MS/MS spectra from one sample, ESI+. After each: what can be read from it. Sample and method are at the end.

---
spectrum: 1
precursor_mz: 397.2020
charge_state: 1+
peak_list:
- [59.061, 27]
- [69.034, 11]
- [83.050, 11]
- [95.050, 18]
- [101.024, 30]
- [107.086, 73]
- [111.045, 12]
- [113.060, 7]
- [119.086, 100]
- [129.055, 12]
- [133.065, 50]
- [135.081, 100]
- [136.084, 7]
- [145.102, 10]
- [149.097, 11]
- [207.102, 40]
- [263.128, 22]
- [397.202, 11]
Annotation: Ion C24H29O5+, likely [M+H]+ of C24H28O5; structure open. RT = 2.8 min.
Peaks: 69.034 = C4H5O+; 83.050 = C5H7O+; 95.050 = C6H7O+; 101.024 = C4H5O3+; 107.086 = C8H11+; 111.045 = C6H7O2+; 113.060 = C6H9O2+; 119.086 = C9H11+; 129.055 = C6H9O3+; 133.065 = C9H9O+; 135.081 = C9H11O+; 145.102 = C11H13+; 149.097 = C10H13O+; 207.102 = C12H15O3+; 263.128 = C15H19O4+; 397.202 = C24H29O5+ (precursor)

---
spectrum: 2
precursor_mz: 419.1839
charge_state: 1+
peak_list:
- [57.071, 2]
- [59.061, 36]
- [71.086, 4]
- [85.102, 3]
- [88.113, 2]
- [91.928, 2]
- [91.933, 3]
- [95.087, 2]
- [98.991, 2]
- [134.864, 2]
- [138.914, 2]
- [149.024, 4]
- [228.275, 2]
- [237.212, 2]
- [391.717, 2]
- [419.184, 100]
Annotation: Low-mass fragments fit 95.087 C7H11+, 88.113 C5H14N+, 85.102 C6H13+, 71.086 C5H11+, 59.061 C2H7N2+, 57.071 C4H9+. RT = 2.8 min

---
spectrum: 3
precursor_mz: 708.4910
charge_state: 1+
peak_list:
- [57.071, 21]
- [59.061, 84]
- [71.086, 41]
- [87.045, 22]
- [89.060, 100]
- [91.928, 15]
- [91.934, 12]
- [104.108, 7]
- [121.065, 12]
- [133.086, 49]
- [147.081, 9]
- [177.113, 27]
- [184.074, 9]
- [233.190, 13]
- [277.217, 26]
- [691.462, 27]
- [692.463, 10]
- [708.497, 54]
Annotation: Tentative composition C36H70NO12+. RT = 2.8 min.
Peaks: 57.071 = C4H9+; 71.086 = C5H11+; 87.045 = C4H7O2+; 89.060 = C4H9O2+; 121.065 = C8H9O+; 133.086 = C6H13O3+; 147.081 = C10H11O+; 177.113 = C8H17O4+; 233.190 = C16H25O+; 277.217 = C18H29O2+; 708.497 = C36H70NO12+ (precursor)
Possible structures for C36H66O12 [M+NH4]+ (probability): Octoxynol-11, CC(C)(C)CC(C)(C)c1ccc(OCCOCCOCCOCCOCCOCCOCCOCCOCCOCCOCCO)cc1 (0.44); CCCCCCCCc1ccc(OCCOCCOCCOCCOCCOCCOCCOCCOCCOCCOCCO)cc1 (0.04); other (0.52)

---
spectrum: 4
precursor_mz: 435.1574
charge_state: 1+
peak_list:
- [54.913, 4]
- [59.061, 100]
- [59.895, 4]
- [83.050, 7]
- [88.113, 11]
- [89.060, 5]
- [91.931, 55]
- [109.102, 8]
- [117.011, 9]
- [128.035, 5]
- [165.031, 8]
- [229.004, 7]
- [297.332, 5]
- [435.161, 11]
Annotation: Tentative composition C24H28KO5+. This ion alone may not settle the call. Much of the strong signal is not assigned to this ion. RT = 2.8 min

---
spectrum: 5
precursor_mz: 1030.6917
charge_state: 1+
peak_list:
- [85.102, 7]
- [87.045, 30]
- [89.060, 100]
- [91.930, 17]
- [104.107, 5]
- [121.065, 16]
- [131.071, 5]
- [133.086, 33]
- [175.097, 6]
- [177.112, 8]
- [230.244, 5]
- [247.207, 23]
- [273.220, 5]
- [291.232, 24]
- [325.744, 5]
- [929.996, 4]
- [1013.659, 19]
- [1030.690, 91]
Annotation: [M+NH4]+ of C51H96O19; best candidate, uncertain: CCCCCCCCCc1ccc(OCCOCCOCCOCCOCCOCCOCCOCCOCCOCCOCCOCCOCCOCCOCCOCCOCCOCCO)cc1. RT = 2.8 min.
Peaks: 85.102 = C6H13+; 87.045 = C4H7O2+; 89.060 = C4H9O2+; 121.065 = C8H9O+; 131.071 = C6H11O3+; 133.086 = C6H13O3+; 175.097 = C8H15O4+; 177.112 = C8H17O4+; 247.207 = C17H27O+; 291.232 = C19H31O2+; 1030.690 = C51H100NO19+ (precursor)
Possible structures for C51H96O19 [M+NH4]+ (probability): CCCCCCCCCc1ccc(OCCOCCOCCOCCOCCOCCOCCOCCOCCOCCOCCOCCOCCOCCOCCOCCOCCOCCO)cc1 (0.67); other (0.33)

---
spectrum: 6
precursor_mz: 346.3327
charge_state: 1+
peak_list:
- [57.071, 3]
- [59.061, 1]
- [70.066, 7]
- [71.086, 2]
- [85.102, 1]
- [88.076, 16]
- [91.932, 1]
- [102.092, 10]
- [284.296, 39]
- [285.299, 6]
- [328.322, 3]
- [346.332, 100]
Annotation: Tentatively 2-[2-(2-hydroxyethoxy)ethyl-tetradecylamino]ethanol, CCCCCCCCCCCCCCN(CCO)CCOCCO or a related isomer (C20H43NO3, [M+H]+). RT = 2.8 min.
Peaks: 57.071 = C4H9+; 70.066 = C4H8N+; 71.086 = C5H11+; 88.076 = C4H10NO+; 102.092 = C5H12NO+; 284.296 = C18H38NO+ (loss of C2H6O2); 328.322 = C20H42NO2+ (loss of H2O); 346.332 = C20H44NO3+ (precursor)
Possible structures for C20H43NO3 [M+H]+ (probability): 2-[2-(2-hydroxyethoxy)ethyl-tetradecylamino]ethanol, CCCCCCCCCCCCCCN(CCO)CCOCCO (0.54); other (0.46)

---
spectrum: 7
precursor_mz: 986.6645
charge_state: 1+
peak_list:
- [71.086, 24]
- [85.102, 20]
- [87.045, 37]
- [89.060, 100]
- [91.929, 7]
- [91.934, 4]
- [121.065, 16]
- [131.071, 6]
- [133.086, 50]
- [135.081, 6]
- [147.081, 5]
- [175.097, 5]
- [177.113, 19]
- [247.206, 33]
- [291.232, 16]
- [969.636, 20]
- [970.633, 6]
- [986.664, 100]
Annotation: Tentatively CCCCCCCCCc1ccc(OCCOCCOCCOCCOCCOCCOCCOCCOCCOCCOCCOCCOCCOCCOCCOCCOCCO)cc1 or a related isomer (C49H92O18, [M+NH4]+). Likely class: Phenol ethers. RT = 2.9 min.
Peaks: 71.086 = C5H11+; 85.102 = C6H13+; 87.045 = C4H7O2+; 89.060 = C4H9O2+; 121.065 = C8H9O+; 131.071 = C6H11O3+; 133.086 = C6H13O3+; 135.081 = C9H11O+; 147.081 = C10H11O+; 175.097 = C8H15O4+; 177.113 = C8H17O4+; 247.206 = C17H27O+; 291.232 = C19H31O2+; 969.636 = C49H93O18+ (loss of NH3); 970.633 = C48H92NO18+ (loss of CH4); 986.664 = C49H96NO18+ (precursor)
Possible structures for C49H92O18 [M+NH4]+ (probability): CCCCCCCCCc1ccc(OCCOCCOCCOCCOCCOCCOCCOCCOCCOCCOCCOCCOCCOCCOCCOCCOCCO)cc1 (0.37); CCCCCCC(C)(C)c1ccc(OCCOCCOCCOCCOCCOCCOCCOCCOCCOCCOCCOCCOCCOCCOCCOCCOCCO)cc1 (0.08); CCCCCC(C)(CC)c1ccc(OCCOCCOCCOCCOCCOCCOCCOCCOCCOCCOCCOCCOCCOCCOCCOCCOCCO)cc1 (0.07); other (0.48)

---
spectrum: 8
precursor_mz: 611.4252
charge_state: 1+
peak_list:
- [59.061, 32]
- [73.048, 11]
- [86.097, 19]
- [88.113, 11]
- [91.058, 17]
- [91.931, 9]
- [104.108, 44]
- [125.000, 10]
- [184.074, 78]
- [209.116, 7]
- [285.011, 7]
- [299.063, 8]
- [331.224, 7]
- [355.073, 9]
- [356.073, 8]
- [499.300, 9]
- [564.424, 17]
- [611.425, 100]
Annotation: Low-mass fragments fit 104.108 C5H14NO+, 88.113 C5H14N+, 86.097 C5H12N+, 59.061 C2H7N2+. Often a marker: 104.108 (choline); isomers are possible. RT = 2.9 min

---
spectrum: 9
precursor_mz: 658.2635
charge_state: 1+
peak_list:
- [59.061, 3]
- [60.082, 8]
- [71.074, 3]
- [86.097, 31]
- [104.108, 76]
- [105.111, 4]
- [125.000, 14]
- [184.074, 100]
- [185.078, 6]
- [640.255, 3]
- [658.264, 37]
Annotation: Low-mass fragments fit 104.108 C5H14NO+, 86.097 C5H12N+, 60.082 C3H10N+. Often a marker: 104.108 (choline); isomers are possible. RT = 2.9 min

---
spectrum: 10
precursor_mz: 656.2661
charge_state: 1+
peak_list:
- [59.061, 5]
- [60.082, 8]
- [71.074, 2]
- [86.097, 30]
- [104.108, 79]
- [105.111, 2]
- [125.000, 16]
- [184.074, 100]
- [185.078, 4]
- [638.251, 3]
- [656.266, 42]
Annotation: Low-mass fragments fit 104.108 C5H14NO+, 86.097 C5H12N+, 60.082 C3H10N+. Often a marker: 104.108 (choline); isomers are possible. RT = 2.9 min

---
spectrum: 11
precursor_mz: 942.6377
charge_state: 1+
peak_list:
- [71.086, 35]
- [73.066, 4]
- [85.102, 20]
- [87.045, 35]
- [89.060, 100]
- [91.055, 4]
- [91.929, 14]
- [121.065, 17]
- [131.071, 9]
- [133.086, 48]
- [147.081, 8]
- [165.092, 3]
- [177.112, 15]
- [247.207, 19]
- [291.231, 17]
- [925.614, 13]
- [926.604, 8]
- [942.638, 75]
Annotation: Tentatively CCCCCCCCCc1ccc(OCCOCCOCCOCCOCCOCCOCCOCCOCCOCCOCCOCCOCCOCCOCCOCCO)cc1 or a related isomer (C47H88O17, [M+NH4]+). RT = 2.9 min.
Peaks: 71.086 = C5H11+; 85.102 = C6H13+; 87.045 = C4H7O2+; 89.060 = C4H9O2+; 91.055 = C7H7+; 121.065 = C8H9O+; 131.071 = C6H11O3+; 133.086 = C6H13O3+; 147.081 = C10H11O+; 177.112 = C8H17O4+; 247.207 = C17H27O+; 925.614 = C47H89O17+ (loss of NH3); 942.638 = C47H92NO17+ (precursor)
Possible structures for C47H88O17 [M+NH4]+ (probability): CCCCCCCCCc1ccc(OCCOCCOCCOCCOCCOCCOCCOCCOCCOCCOCCOCCOCCOCCOCCOCCO)cc1 (0.37); CCCCCCC(C)(C)c1ccc(OCCOCCOCCOCCOCCOCCOCCOCCOCCOCCOCCOCCOCCOCCOCCOCCO)cc1 (0.07); CCCCCC(C)(CC)c1ccc(OCCOCCOCCOCCOCCOCCOCCOCCOCCOCCOCCOCCOCCOCCOCCOCCO)cc1 (0.06); CCCC(C)(CC(C)C)c1ccc(OCCOCCOCCOCCOCCOCCOCCOCCOCCOCCOCCOCCOCCOCCOCCOCCO)cc1 (0.06); other (0.44)

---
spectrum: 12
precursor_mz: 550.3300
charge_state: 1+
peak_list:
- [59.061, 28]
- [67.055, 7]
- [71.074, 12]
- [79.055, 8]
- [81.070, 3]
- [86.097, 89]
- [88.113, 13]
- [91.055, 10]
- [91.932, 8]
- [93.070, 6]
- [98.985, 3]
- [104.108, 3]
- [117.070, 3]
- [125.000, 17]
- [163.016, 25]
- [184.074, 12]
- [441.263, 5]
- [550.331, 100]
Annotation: Tentative composition C30H49NO6P+. RT = 2.9 min.
Peaks: 67.055 = C5H7+; 79.055 = C6H7+; 86.097 = C5H12N+; 88.113 = C5H14N+; 91.055 = C7H7+; 93.070 = C7H9+; 125.000 = C2H6O4P+; 163.016 = C5H8O4P+; 550.331 = C30H49NO6P+ (precursor)
Possible structures for C30H49NO6P [M]+ (probability): CCC=CCC=CCC=CCC=CCC=CCC=CCCC(=O)OCC1COP(=O)(OCC[N+](C)(C)C)O1 (in silico) (0.09); other (0.91)

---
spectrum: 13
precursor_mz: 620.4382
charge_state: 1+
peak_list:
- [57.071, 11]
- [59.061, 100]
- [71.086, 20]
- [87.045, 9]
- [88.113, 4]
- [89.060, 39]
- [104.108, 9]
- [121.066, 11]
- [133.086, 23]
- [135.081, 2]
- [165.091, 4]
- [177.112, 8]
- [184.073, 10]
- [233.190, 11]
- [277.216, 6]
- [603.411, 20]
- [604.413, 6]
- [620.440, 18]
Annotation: The ion is C32H62NO10+. RT = 2.9 min.
Peaks: 57.071 = C4H9+; 71.086 = C5H11+; 87.045 = C4H7O2+; 89.060 = C4H9O2+; 121.066 = C8H9O+; 133.086 = C6H13O3+; 177.112 = C8H17O4+; 233.190 = C16H25O+; 277.216 = C18H29O2+; 603.411 = C32H59O10+ (loss of NH3); 620.440 = C32H62NO10+ (precursor)

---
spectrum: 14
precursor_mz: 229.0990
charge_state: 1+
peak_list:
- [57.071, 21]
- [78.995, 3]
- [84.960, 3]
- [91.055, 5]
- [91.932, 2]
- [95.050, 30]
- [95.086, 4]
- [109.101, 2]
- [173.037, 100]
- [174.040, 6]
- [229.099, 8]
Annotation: Ion C11H18O3P+, likely [M+H]+ of C11H17O3P; structure open. RT = 2.9 min.
Peaks: 57.071 = C4H9+; 91.055 = C7H7+; 173.037 = C7H10O3P+ (loss of C4H8); 229.099 = C11H18O3P+ (precursor)
Possible structures for C11H17O3P [M+H]+ (probability): (4-tert-butylphenoxy)-methylphosphinic acid, CC(C)(C)c1ccc(OP(C)(=O)O)cc1 (0.10); [butoxy(methyl)phosphoryl]oxybenzene, CCCCOP(C)(=O)Oc1ccccc1 (0.05); other (0.85)

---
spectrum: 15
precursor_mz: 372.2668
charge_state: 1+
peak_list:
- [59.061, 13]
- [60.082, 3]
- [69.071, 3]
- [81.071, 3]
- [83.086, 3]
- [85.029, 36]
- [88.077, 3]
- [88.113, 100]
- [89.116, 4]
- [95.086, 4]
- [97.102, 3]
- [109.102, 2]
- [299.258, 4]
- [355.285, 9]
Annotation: Low-mass fragments fit 88.113 C5H14N+, 85.029 C4H5O2+, 59.061 C2H7N2+. Often a marker: 85.029 (the acylcarnitine marker); isomers are possible. Candidate ion formulas, none certain: C20H39NO3P+ 0.37. RT = 2.9 min

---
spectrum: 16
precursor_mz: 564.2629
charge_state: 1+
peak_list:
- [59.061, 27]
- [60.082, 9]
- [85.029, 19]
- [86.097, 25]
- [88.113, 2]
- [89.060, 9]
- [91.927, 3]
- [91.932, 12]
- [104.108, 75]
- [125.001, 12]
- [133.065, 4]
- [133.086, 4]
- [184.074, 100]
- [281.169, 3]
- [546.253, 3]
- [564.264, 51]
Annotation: Low-mass fragments fit 104.108 C5H14NO+, 89.060 C4H9O2+, 86.097 C5H12N+, 85.029 C4H5O2+, 60.082 C3H10N+, 59.061 C2H7N2+. Often a marker: 104.108 (choline), 85.029 (the acylcarnitine marker); isomers are possible. RT = 2.9 min

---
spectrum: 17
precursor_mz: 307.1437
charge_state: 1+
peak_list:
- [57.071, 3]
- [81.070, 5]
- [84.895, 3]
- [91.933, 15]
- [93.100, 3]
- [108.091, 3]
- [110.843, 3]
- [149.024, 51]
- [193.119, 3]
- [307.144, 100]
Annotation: The ion is C15H25NaO3P+. This ion alone may not settle the call. RT = 2.9 min

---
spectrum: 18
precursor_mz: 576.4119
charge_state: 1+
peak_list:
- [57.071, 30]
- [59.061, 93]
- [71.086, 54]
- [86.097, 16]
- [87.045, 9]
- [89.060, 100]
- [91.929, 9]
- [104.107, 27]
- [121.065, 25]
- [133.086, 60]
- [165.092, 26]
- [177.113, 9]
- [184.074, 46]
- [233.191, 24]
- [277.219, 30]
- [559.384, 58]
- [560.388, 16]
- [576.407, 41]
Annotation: Low-mass fragments fit 104.107 C5H14NO+, 89.060 C4H9O2+, 87.045 C4H7O2+, 86.097 C5H12N+, 71.086 C5H11+, 59.061 C2H7N2+, 57.071 C4H9+. Often a marker: 104.107 (choline), 89.060 (polyethylene glycol unit); isomers are possible. RT = 2.9 min

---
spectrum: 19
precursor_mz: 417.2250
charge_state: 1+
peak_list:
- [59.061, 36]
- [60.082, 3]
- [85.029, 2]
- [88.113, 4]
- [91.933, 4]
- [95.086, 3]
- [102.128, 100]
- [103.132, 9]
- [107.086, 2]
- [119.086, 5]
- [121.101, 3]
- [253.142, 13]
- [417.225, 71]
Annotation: Tentative composition C22H34NaO6+. The call may need more than this one scan. Much of the strong signal is not assigned to this ion. RT = 2.9 min

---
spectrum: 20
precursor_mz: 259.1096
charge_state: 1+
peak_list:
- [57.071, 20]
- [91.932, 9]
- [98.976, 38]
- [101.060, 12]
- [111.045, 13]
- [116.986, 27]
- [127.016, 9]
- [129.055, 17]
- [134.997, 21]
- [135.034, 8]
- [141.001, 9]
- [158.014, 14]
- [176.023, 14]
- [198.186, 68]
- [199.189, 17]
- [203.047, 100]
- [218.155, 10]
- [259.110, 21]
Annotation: [M+H]+ of C12H19O4P; best candidate, uncertain: (4-tert-butylphenyl) dimethyl phosphate, COP(=O)(OC)Oc1ccc(C(C)(C)C)cc1. RT = 2.9 min

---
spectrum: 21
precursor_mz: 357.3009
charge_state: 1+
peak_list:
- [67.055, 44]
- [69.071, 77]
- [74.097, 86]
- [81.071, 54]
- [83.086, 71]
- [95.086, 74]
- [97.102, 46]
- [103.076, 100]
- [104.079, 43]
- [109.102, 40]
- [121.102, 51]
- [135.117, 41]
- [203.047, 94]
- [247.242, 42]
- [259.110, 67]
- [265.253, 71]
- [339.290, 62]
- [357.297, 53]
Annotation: Precursor loses H2O to 339.290. Low-mass fragments fit 135.117 C10H15+, 121.102 C9H13+, 109.102 C8H13+, 97.102 C7H13+, 95.086 C7H11+, 83.086 C6H11+, 81.071 C6H9+, 74.097 C4H12N+, 69.071 C5H9+, 67.055 C5H7+. RT = 3.0 min

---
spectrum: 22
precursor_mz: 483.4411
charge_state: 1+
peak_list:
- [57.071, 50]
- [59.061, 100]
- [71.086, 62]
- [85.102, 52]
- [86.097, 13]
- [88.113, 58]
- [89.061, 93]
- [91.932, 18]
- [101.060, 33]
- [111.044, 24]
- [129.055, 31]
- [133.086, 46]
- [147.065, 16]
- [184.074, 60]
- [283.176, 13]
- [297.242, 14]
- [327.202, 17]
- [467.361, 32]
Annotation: Low-mass fragments fit 89.061 C4H9O2+, 88.113 C5H14N+, 86.097 C5H12N+, 85.102 C6H13+, 71.086 C5H11+, 59.061 C2H7N2+, 57.071 C4H9+. Often a marker: 89.061 (polyethylene glycol unit); isomers are possible. RT = 3.0 min

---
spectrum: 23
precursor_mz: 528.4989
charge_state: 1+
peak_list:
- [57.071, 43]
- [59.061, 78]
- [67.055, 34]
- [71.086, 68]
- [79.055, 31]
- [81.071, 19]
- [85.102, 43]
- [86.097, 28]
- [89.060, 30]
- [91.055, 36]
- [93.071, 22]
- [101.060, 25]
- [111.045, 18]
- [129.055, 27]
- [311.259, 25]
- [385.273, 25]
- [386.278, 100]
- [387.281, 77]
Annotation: The ion is C32H66NO4+. RT = 3.0 min.
Peaks: 57.071 = C4H9+; 67.055 = C5H7+; 71.086 = C5H11+; 79.055 = C6H7+; 81.071 = C6H9+; 85.102 = C6H13+; 91.055 = C7H7+; 93.071 = C7H9+; 101.060 = C5H9O2+; 111.045 = C6H7O2+; 129.055 = C6H9O3+

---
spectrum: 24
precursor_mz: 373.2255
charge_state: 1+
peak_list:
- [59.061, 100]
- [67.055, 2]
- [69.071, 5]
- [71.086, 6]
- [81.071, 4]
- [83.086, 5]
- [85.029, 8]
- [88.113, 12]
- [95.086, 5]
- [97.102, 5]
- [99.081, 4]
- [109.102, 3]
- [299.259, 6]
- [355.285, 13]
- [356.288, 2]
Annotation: Tentative composition C18H34N2O4P+. This ion alone may not settle the call. RT = 3.0 min.
Peaks: 59.061 = C2H7N2+; 69.071 = C5H9+; 71.086 = C5H11+; 83.086 = C6H11+; 88.113 = C5H14N+; 95.086 = C7H11+; 97.102 = C7H13+; 99.081 = C6H11O+

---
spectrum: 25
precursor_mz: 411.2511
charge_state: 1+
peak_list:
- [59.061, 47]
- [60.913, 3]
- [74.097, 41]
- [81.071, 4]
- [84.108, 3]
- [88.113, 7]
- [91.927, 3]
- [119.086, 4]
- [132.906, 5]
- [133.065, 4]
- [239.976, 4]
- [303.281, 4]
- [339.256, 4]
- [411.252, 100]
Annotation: Tentative composition C21H40KO5+. This ion alone may not settle the call. RT = 3.0 min

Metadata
Organism or sample type: Homo sapiens
MS platform: Q-Exactive
Preparation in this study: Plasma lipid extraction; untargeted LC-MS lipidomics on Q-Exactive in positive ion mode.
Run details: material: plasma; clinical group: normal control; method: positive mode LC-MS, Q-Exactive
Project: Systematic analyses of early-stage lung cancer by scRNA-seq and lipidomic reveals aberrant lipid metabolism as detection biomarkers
